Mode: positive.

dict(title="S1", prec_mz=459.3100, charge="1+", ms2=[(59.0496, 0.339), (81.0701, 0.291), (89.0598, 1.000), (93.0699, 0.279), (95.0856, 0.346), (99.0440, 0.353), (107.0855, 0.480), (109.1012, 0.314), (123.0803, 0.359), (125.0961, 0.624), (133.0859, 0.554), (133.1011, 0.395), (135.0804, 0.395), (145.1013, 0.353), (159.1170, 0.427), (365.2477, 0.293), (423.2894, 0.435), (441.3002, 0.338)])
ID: C28H43O5+; most likely C28H42O5 as [M+H]+. No structure assigned. Observed at 3.0 min.
Peak formulas, by exact mass: m/z 441.3002 C28H41O4+; m/z 423.2894 C28H39O3+; m/z 365.2477 C25H33O2+; m/z 159.1170 C12H15+; m/z 145.1013 C11H13+; m/z 135.0804 C9H11O+; m/z 133.1011 C10H13+; m/z 125.0961 C8H13O+; m/z 123.0803 C8H11O+; m/z 109.1012 C8H13+; m/z 107.0855 C8H11+; m/z 99.0440 C5H7O2+; m/z 95.0856 C7H11+; m/z 93.0699 C7H9+; m/z 81.0701 C6H9+; m/z 59.0496 C3H7O+
Chance of each structure for C28H42O5 [M+H]+: C=C(C)C=CC1OC2(CCC1C)CCC(C)C(CC=C(C)C=CC(O)C(C)C=CC(=O)O)O2 0.08; CC=CC1OC(C(O)C=CC=C(C)CC(C)C=C(C)C=CC2CCCC(=O)O2)CC(O)C1C (in silico) 0.05; something else 0.87

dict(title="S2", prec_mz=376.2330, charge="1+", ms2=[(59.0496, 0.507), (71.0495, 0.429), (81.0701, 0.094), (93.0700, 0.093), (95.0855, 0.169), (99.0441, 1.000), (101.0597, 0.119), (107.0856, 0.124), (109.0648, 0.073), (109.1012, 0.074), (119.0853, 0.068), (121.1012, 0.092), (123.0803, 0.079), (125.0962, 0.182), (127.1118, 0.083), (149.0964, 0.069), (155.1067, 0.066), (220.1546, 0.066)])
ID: C18H34NO7+; most likely C18H30O7 as [M+NH4]+. No structure assigned. Observed at 3.0 min.
Peak formulas, by exact mass: m/z 220.1546 C10H22NO4+; m/z 155.1067 C9H15O2+; m/z 149.0964 C10H13O+; m/z 127.1118 C8H15O+; m/z 125.0962 C8H13O+; m/z 123.0803 C8H11O+; m/z 121.1012 C9H13+; m/z 119.0853 C9H11+; m/z 109.1012 C8H13+; m/z 109.0648 C7H9O+; m/z 107.0856 C8H11+; m/z 101.0597 C5H9O2+; m/z 99.0441 C5H7O2+; m/z 95.0855 C7H11+; m/z 93.0700 C7H9+; m/z 81.0701 C6H9+; m/z 71.0495 C4H7O+; m/z 59.0496 C3H7O+

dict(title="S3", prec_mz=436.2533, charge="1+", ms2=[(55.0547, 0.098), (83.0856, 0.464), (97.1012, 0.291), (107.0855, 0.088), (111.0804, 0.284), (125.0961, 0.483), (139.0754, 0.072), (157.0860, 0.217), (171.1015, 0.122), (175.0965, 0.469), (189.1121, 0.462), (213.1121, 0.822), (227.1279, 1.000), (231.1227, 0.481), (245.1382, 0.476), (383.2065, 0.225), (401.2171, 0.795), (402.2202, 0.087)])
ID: Ion formula probably C20H38NO9+. Observed at 3.0 min.
Peak formulas, by exact mass: m/z 401.2171 C20H33O8+; m/z 383.2065 C20H31O7+; m/z 245.1382 C12H21O5+; m/z 231.1227 C11H19O5+; m/z 227.1279 C12H19O4+; m/z 213.1121 C11H17O4+; m/z 189.1121 C9H17O4+; m/z 175.0965 C8H15O4+; m/z 171.1015 C9H15O3+; m/z 157.0860 C8H13O3+; m/z 139.0754 C8H11O2+; m/z 125.0961 C8H13O+; m/z 111.0804 C7H11O+; m/z 107.0855 C8H11+; m/z 97.1012 C7H13+; m/z 83.0856 C6H11+; m/z 55.0547 C4H7+

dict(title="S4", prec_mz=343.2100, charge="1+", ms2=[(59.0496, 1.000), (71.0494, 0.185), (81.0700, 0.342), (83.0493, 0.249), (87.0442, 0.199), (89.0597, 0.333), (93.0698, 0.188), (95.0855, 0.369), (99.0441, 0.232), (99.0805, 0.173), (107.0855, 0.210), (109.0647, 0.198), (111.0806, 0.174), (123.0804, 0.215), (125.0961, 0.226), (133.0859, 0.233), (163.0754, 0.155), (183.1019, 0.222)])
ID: Ion formula probably C18H31O6+. Observed at 2.9 min.
Peak formulas, by exact mass: m/z 183.1019 C10H15O3+; m/z 163.0754 C10H11O2+; m/z 133.0859 C6H13O3+; m/z 125.0961 C8H13O+; m/z 123.0804 C8H11O+; m/z 111.0806 C7H11O+; m/z 109.0647 C7H9O+; m/z 107.0855 C8H11+; m/z 99.0805 C6H11O+; m/z 99.0441 C5H7O2+; m/z 95.0855 C7H11+; m/z 93.0698 C7H9+; m/z 89.0597 C4H9O2+; m/z 87.0442 C4H7O2+; m/z 83.0493 C5H7O+; m/z 81.0700 C6H9+; m/z 71.0494 C4H7O+; m/z 59.0496 C3H7O+

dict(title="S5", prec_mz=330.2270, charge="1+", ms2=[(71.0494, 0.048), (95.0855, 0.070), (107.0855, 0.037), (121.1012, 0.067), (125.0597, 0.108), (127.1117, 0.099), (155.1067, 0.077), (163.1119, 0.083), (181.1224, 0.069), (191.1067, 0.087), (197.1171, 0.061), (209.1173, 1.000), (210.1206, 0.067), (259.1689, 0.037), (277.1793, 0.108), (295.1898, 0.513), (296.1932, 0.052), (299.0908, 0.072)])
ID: C17H32NO5+; most likely C17H28O5 as [M+NH4]+. No structure assigned. Much of the strong signal is not assigned to this ion. Observed at 2.8 min.

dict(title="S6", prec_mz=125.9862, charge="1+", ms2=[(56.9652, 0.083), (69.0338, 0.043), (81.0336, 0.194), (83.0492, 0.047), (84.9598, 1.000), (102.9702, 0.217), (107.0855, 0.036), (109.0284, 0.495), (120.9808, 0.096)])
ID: Likely inorganic or metal-containing ion. Observed at 2.9 min.

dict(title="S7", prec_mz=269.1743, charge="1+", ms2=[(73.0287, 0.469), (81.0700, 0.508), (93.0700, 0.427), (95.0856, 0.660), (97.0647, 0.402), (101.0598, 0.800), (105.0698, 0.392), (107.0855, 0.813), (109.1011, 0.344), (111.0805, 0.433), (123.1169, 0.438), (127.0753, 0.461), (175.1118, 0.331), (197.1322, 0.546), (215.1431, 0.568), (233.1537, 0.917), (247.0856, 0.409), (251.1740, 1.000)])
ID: The ion is C15H25O4+. Observed at 2.8 min.
Peak formulas, by exact mass: m/z 233.1537 C15H21O2+; m/z 215.1431 C15H19O+; m/z 197.1322 C15H17+; m/z 175.1118 C12H15O+; m/z 127.0753 C7H11O2+; m/z 123.1169 C9H15+; m/z 111.0805 C7H11O+; m/z 109.1011 C8H13+; m/z 107.0855 C8H11+; m/z 105.0698 C8H9+; m/z 101.0598 C5H9O2+; m/z 97.0647 C6H9O+; m/z 95.0856 C7H11+; m/z 93.0700 C7H9+; m/z 81.0700 C6H9+; m/z 73.0287 C3H5O2+

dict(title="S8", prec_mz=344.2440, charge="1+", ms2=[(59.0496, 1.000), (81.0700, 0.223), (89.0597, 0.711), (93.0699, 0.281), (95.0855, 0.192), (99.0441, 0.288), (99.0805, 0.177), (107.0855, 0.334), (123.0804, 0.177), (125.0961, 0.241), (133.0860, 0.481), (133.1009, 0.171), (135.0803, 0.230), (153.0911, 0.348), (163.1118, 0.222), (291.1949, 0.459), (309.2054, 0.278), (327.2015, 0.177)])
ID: C18H34NO5+; most likely C18H30O5 as [M+NH4]+. No structure assigned. Observed at 3.0 min.
Peak formulas, by exact mass: m/z 309.2054 C18H29O4+; m/z 291.1949 C18H27O3+; m/z 163.1118 C11H15O+; m/z 153.0911 C9H13O2+; m/z 135.0803 C9H11O+; m/z 133.1009 C10H13+; m/z 125.0961 C8H13O+; m/z 123.0804 C8H11O+; m/z 107.0855 C8H11+; m/z 99.0805 C6H11O+; m/z 99.0441 C5H7O2+; m/z 95.0855 C7H11+; m/z 93.0699 C7H9+; m/z 81.0700 C6H9+; m/z 59.0496 C3H7O+

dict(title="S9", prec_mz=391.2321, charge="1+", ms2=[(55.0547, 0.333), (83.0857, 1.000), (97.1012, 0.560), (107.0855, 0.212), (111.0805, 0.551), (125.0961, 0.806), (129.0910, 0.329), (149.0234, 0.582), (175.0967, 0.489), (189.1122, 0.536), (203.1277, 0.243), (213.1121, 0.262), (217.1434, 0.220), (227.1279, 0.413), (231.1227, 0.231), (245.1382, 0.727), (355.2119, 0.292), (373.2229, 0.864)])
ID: Ion formula probably C19H35O8+. Observed at 2.9 min.
Peak formulas, by exact mass: m/z 373.2229 C19H33O7+; m/z 355.2119 C19H31O6+; m/z 245.1382 C12H21O5+; m/z 231.1227 C11H19O5+; m/z 227.1279 C12H19O4+; m/z 217.1434 C11H21O4+; m/z 213.1121 C11H17O4+; m/z 203.1277 C10H19O4+; m/z 189.1122 C9H17O4+; m/z 175.0967 C8H15O4+; m/z 149.0234 C8H5O3+; m/z 129.0910 C7H13O2+; m/z 125.0961 C8H13O+; m/z 111.0805 C7H11O+; m/z 107.0855 C8H11+; m/z 97.1012 C7H13+; m/z 83.0857 C6H11+; m/z 55.0547 C4H7+

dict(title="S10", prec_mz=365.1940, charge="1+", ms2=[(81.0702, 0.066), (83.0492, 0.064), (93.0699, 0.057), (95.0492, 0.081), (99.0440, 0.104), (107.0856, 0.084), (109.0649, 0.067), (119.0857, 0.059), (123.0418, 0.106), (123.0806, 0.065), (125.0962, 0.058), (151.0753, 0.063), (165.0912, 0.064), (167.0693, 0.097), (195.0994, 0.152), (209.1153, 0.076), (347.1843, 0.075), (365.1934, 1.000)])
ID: Neutral losses: H2O to 347.1843. Low-mass fragments fit 125.0962 C8H13O+, 123.0806 C8H11O+, 119.0857 C9H11+, 109.0649 C7H9O+, 107.0856 C8H11+, 99.0440 C5H7O2+, 95.0492 C6H7O+, 93.0699 C7H9+, 83.0492 C5H7O+, 81.0702 C6H9+. No confident formula. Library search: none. Observed at 2.9 min.

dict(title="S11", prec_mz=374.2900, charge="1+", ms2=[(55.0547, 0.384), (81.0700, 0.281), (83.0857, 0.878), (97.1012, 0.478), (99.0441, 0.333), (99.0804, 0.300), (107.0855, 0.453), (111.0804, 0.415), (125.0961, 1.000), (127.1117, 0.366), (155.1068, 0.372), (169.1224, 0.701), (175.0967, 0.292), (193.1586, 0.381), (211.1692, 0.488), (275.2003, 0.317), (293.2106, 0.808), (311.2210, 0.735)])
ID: C20H40NO5+; most likely C20H36O5 as [M+NH4]+. No structure assigned. Observed at 2.9 min.
Peak formulas, by exact mass: m/z 311.2210 C18H31O4+; m/z 293.2106 C18H29O3+; m/z 275.2003 C18H27O2+; m/z 211.1692 C13H23O2+; m/z 193.1586 C13H21O+; m/z 175.0967 C8H15O4+; m/z 169.1224 C10H17O2+; m/z 155.1068 C9H15O2+; m/z 127.1117 C8H15O+; m/z 125.0961 C8H13O+; m/z 111.0804 C7H11O+; m/z 107.0855 C8H11+; m/z 99.0804 C6H11O+; m/z 99.0441 C5H7O2+; m/z 97.1012 C7H13+; m/z 83.0857 C6H11+; m/z 81.0700 C6H9+; m/z 55.0547 C4H7+

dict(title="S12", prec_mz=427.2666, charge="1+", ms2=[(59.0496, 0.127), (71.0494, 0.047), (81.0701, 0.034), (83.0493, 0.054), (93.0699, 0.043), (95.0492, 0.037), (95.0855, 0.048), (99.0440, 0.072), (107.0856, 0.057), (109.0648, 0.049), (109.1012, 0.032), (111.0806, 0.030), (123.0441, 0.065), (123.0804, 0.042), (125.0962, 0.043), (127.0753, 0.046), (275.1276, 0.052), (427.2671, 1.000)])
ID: Low-mass fragments fit 127.0753 C7H11O2+, 125.0962 C8H13O+, 123.0804 C8H11O+, 123.0441 C7H7O2+, 111.0806 C7H11O+, 109.1012 C8H13+, 109.0648 C7H9O+, 107.0856 C8H11+, 99.0440 C5H7O2+, 95.0855 C7H11+, 95.0492 C6H7O+, 93.0699 C7H9+, 83.0493 C5H7O+, 81.0701 C6H9+, 71.0494 C4H7O+, 59.0496 C3H7O+. Formula candidates: C23H39O7+, score 0.15; C21H40NaO7+, score 0.12. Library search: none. Observed at 2.9 min.

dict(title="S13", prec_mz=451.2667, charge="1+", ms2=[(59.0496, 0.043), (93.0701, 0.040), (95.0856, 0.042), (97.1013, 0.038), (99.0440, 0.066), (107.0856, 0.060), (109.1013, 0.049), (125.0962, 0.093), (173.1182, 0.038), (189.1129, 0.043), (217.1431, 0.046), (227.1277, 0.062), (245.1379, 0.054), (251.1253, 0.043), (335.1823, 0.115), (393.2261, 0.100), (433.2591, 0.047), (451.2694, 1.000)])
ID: Low-mass fragments fit 125.0962 C8H13O+, 109.1013 C8H13+, 107.0856 C8H11+, 99.0440 C5H7O2+, 97.1013 C7H13+, 95.0856 C7H11+, 93.0701 C7H9+, 59.0496 C3H7O+. Formula candidates: C23H40NaO7+, score 0.27. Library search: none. Observed at 2.9 min.

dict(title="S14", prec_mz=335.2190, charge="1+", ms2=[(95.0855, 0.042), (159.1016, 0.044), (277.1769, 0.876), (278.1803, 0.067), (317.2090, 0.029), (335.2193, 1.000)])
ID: Ion formula probably C18H32NaO4+. A better scan would help confirm this. Observed at 2.9 min.
Peak formulas, by exact mass: m/z 335.2193 precursor; m/z 277.1769 C15H26NaO3+; m/z 159.1016 C8H15O3+; m/z 95.0855 C7H11+

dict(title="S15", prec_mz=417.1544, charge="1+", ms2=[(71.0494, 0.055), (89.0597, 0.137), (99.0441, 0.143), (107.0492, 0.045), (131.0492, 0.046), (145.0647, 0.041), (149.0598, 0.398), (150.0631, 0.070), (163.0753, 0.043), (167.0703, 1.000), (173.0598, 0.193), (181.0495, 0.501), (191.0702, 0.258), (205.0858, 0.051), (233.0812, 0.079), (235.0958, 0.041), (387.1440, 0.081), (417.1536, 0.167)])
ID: C22H25O8+; most likely C22H24O8 as [M+H]+. No structure assigned. Observed at 3.0 min.
Peak formulas, by exact mass: m/z 417.1536 precursor; m/z 387.1440 C21H23O7+; m/z 235.0958 C13H15O4+; m/z 233.0812 C13H13O4+; m/z 205.0858 C12H13O3+; m/z 191.0702 C11H11O3+; m/z 181.0495 C9H9O4+; m/z 173.0598 C11H9O2+; m/z 167.0703 C9H11O3+; m/z 163.0753 C10H11O2+; m/z 149.0598 C9H9O2+; m/z 145.0647 C10H9O+; m/z 131.0492 C9H7O+; m/z 107.0492 C7H7O+; m/z 99.0441 C5H7O2+; m/z 89.0597 C4H9O2+; m/z 71.0494 C4H7O+
Chance of each structure: COc1cc(C2OCC3C(c4cc(OC)c5c(c4)OCO5)OCC23)cc(OC)c1O as [M+H]+ 0.07; COc1cc(C2OCC3C(c4cc(OC)c(O)c(OC)c4)OCC23)cc(C=O)c1O as [M+H]+ 0.04; Ciwujiatone, COc1cc(C(=O)C2COC(c3cc(OC)c(O)c(OC)c3)C2CO)cc(OC)c1O as [M+H-H2O]+ 0.04; 1-Acetoxypinoresinol, COc1cc(C2OCC3(OC(C)=O)C(c4ccc(O)c(OC)c4)OCC23)ccc1O as [M+H]+ 0.04; something else 0.81

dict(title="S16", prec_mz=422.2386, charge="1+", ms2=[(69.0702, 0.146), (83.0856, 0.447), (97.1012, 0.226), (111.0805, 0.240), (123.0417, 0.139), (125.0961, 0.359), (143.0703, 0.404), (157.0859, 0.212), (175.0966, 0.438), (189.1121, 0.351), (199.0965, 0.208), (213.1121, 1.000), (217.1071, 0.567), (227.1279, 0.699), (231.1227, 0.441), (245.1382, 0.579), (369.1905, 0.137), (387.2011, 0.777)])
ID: Ion formula probably C19H36NO9+. Observed at 2.9 min.
Peak formulas, by exact mass: m/z 387.2011 C19H31O8+; m/z 369.1905 C19H29O7+; m/z 245.1382 C12H21O5+; m/z 231.1227 C11H19O5+; m/z 227.1279 C12H19O4+; m/z 217.1071 C10H17O5+; m/z 213.1121 C11H17O4+; m/z 199.0965 C10H15O4+; m/z 189.1121 C9H17O4+; m/z 175.0966 C8H15O4+; m/z 157.0859 C8H13O3+; m/z 143.0703 C7H11O3+; m/z 125.0961 C8H13O+; m/z 111.0805 C7H11O+; m/z 97.1012 C7H13+; m/z 83.0856 C6H11+; m/z 69.0702 C5H9+

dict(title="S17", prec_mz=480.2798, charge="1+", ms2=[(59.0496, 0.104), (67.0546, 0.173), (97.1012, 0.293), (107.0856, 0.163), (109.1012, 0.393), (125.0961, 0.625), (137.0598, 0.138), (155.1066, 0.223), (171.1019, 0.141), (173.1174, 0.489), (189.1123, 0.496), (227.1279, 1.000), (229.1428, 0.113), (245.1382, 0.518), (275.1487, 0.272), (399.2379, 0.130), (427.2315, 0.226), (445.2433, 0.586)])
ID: Ion formula probably C22H42NO10+. Observed at 3.0 min.
Peak formulas, by exact mass: m/z 445.2433 C22H37O9+; m/z 427.2315 C22H35O8+; m/z 399.2379 C21H35O7+; m/z 275.1487 C13H23O6+; m/z 245.1382 C12H21O5+; m/z 229.1428 C12H21O4+; m/z 227.1279 C12H19O4+; m/z 189.1123 C9H17O4+; m/z 173.1174 C9H17O3+; m/z 171.1019 C9H15O3+; m/z 155.1066 C9H15O2+; m/z 137.0598 C8H9O2+; m/z 125.0961 C8H13O+; m/z 109.1012 C8H13+; m/z 107.0856 C8H11+; m/z 97.1012 C7H13+; m/z 67.0546 C5H7+; m/z 59.0496 C3H7O+

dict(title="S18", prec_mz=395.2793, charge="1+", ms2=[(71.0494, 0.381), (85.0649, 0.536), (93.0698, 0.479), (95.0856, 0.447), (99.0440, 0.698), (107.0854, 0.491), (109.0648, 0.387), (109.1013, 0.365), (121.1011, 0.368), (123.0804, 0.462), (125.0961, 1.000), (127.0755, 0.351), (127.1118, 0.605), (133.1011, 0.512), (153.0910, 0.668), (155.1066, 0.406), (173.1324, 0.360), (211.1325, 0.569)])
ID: Ion formula probably C23H39O5+. Observed at 3.0 min.
Peak formulas, by exact mass: m/z 211.1325 C12H19O3+; m/z 173.1324 C13H17+; m/z 155.1066 C9H15O2+; m/z 153.0910 C9H13O2+; m/z 133.1011 C10H13+; m/z 127.1118 C8H15O+; m/z 127.0755 C7H11O2+; m/z 125.0961 C8H13O+; m/z 123.0804 C8H11O+; m/z 121.1011 C9H13+; m/z 109.1013 C8H13+; m/z 109.0648 C7H9O+; m/z 107.0854 C8H11+; m/z 99.0440 C5H7O2+; m/z 95.0856 C7H11+; m/z 93.0698 C7H9+; m/z 85.0649 C5H9O+; m/z 71.0494 C4H7O+

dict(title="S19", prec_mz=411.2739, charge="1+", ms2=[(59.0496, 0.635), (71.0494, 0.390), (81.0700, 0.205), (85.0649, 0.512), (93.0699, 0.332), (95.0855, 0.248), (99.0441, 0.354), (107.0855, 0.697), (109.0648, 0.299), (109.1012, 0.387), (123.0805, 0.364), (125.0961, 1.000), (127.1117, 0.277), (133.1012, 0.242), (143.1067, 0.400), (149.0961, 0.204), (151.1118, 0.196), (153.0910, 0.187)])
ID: C23H39O6+; most likely C23H38O6 as [M+H]+. No structure assigned. Observed at 3.0 min.
Peak formulas, by exact mass: m/z 153.0910 C9H13O2+; m/z 151.1118 C10H15O+; m/z 149.0961 C10H13O+; m/z 143.1067 C8H15O2+; m/z 133.1012 C10H13+; m/z 127.1117 C8H15O+; m/z 125.0961 C8H13O+; m/z 123.0805 C8H11O+; m/z 109.1012 C8H13+; m/z 109.0648 C7H9O+; m/z 107.0855 C8H11+; m/z 99.0441 C5H7O2+; m/z 95.0855 C7H11+; m/z 93.0699 C7H9+; m/z 85.0649 C5H9O+; m/z 81.0700 C6H9+; m/z 71.0494 C4H7O+; m/z 59.0496 C3H7O+

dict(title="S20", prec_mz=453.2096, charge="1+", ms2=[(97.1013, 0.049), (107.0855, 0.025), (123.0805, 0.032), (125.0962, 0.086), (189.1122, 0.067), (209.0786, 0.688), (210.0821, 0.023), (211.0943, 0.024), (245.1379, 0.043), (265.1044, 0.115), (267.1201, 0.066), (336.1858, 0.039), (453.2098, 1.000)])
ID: C21H34NaO9+; most likely C21H34O9 as [M+Na]+. No structure assigned. Observed at 3.0 min.
Peak formulas, by exact mass: m/z 453.2098 precursor; m/z 267.1201 C12H20NaO5+; m/z 265.1044 C12H18NaO5+; m/z 245.1379 C12H21O5+; m/z 209.0786 C9H14NaO4+; m/z 189.1122 C9H17O4+; m/z 125.0962 C8H13O+; m/z 123.0805 C8H11O+; m/z 97.1013 C7H13+

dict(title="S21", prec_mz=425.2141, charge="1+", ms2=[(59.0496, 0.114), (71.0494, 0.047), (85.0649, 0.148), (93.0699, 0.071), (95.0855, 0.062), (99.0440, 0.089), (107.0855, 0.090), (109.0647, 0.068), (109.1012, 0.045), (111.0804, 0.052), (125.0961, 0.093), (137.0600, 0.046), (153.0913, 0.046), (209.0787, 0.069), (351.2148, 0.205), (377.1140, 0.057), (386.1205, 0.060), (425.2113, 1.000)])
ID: Neutral losses: C2H2O3 to 351.2148. Low-mass fragments fit 153.0913 C9H13O2+, 125.0961 C8H13O+, 111.0804 C7H11O+, 109.1012 C8H13+, 109.0647 C7H9O+, 107.0855 C8H11+, 99.0440 C5H7O2+, 95.0855 C7H11+, 93.0699 C7H9+, 85.0649 C5H9O+, 71.0494 C4H7O+, 59.0496 C3H7O+. Formula candidates: C20H34NaO8+, score 0.15; C26H33O3S+, score 0.12. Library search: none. Observed at 2.9 min.

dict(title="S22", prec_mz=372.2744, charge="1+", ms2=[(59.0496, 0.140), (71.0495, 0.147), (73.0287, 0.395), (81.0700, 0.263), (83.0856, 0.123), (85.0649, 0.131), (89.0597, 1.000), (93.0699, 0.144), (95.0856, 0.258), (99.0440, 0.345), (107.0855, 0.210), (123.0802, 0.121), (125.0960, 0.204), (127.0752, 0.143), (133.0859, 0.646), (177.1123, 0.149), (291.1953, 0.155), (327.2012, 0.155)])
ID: C20H38NO5+; most likely C20H34O5 as [M+NH4]+. No structure assigned. Observed at 3.0 min.
Peak formulas, by exact mass: m/z 291.1953 C18H27O3+; m/z 127.0752 C7H11O2+; m/z 125.0960 C8H13O+; m/z 123.0802 C8H11O+; m/z 107.0855 C8H11+; m/z 99.0440 C5H7O2+; m/z 95.0856 C7H11+; m/z 93.0699 C7H9+; m/z 85.0649 C5H9O+; m/z 83.0856 C6H11+; m/z 81.0700 C6H9+; m/z 73.0287 C3H5O2+; m/z 71.0495 C4H7O+; m/z 59.0496 C3H7O+

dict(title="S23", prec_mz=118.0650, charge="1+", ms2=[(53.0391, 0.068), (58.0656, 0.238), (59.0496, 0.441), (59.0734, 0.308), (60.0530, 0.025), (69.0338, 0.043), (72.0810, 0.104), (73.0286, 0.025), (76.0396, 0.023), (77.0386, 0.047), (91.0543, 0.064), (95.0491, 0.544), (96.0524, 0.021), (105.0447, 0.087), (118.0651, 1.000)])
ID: The ion is C8H8N+. A better scan would help confirm this. Observed at 3.0 min.

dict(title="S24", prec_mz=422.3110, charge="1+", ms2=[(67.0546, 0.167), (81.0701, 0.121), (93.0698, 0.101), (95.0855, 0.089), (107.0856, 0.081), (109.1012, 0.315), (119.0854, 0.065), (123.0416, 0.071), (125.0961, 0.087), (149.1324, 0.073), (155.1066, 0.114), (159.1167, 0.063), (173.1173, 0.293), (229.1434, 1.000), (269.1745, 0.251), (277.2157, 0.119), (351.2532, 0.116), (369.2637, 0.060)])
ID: Probably MG 18:1;O3, C21H40O7, as [M+NH4]+. Observed at 2.9 min.
Peak formulas, by exact mass: m/z 369.2637 C21H37O5+; m/z 351.2532 C21H35O4+; m/z 277.2157 C18H29O2+; m/z 229.1434 C12H21O4+; m/z 173.1173 C9H17O3+; m/z 159.1167 C12H15+; m/z 155.1066 C9H15O2+; m/z 149.1324 C11H17+; m/z 125.0961 C8H13O+; m/z 119.0854 C9H11+; m/z 109.1012 C8H13+; m/z 107.0856 C8H11+; m/z 95.0855 C7H11+; m/z 93.0698 C7H9+; m/z 81.0701 C6H9+; m/z 67.0546 C5H7+

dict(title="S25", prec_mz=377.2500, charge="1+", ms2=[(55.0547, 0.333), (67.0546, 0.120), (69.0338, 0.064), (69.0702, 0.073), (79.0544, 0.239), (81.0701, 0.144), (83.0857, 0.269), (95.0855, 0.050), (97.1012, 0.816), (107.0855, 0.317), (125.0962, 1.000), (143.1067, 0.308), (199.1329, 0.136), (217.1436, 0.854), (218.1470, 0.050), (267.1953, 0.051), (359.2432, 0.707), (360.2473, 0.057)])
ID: Low-mass fragments fit 143.1067 C8H15O2+, 125.0962 C8H13O+, 107.0855 C8H11+, 97.1012 C7H13+, 95.0855 C7H11+, 83.0857 C6H11+, 81.0701 C6H9+, 79.0544 C6H7+, 69.0702 C5H9+, 69.0338 C4H5O+, 67.0546 C5H7+, 55.0547 C4H7+. No confident formula. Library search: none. Observed at 2.9 min.

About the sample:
Source given for the study: environmental samples
Mass spectrometer: Q Exactive
Preparation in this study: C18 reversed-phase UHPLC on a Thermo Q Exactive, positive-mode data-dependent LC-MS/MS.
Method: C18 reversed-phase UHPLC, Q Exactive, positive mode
Data set: EMP 500 Metabolomics
